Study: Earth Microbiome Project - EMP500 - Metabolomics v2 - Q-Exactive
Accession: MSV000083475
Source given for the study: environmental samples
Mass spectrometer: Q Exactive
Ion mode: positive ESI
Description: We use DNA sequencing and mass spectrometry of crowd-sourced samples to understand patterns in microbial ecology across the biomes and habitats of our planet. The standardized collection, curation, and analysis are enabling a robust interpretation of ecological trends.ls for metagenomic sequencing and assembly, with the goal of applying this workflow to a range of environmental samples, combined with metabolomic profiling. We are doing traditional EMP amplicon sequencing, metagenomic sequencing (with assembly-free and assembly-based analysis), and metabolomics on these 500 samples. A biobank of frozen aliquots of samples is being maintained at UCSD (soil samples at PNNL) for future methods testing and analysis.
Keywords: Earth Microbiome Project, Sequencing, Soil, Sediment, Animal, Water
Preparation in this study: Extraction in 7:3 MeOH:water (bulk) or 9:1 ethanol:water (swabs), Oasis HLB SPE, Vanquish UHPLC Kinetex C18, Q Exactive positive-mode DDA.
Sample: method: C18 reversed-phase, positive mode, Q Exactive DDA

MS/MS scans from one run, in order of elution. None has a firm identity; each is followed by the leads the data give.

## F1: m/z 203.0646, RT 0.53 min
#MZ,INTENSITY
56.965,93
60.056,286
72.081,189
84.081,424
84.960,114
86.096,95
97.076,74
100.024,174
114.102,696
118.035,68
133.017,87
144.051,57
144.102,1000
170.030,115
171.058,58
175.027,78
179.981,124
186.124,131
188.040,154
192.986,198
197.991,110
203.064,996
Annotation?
Low-mass fragments fit 97.076 C5H9N2+, 72.081 C4H10N+.

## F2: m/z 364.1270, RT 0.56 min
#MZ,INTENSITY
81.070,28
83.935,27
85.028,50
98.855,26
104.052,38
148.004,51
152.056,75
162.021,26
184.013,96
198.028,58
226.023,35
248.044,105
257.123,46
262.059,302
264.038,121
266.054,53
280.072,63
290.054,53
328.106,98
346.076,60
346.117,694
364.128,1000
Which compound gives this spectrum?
Neutral losses: H2O to 346.117, 2 H2O to 328.106. Low-mass fragments fit 85.028 C4H5O2+.

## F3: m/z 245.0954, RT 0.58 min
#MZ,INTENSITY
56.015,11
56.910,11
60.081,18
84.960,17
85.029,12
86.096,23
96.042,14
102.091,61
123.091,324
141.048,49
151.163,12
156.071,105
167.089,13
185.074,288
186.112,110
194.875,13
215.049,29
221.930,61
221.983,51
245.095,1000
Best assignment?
Best ion formula, uncertain: C10H17N2O3S+. Estimated probability 0.61.
Assigned peaks: 245.095 C10H17N2O3S+ precursor; 215.049 C8H11N2O3S+ loss of C2H6; 186.112 C9H16NO3+ loss of CHNS; 185.074 C8H13N2OS+ loss of C2H4O2; 141.048 C6H9N2S+; 123.091 C7H11N2+; 102.091 C5H12NO+; 86.096 C5H12N+; 60.081 C3H10N+
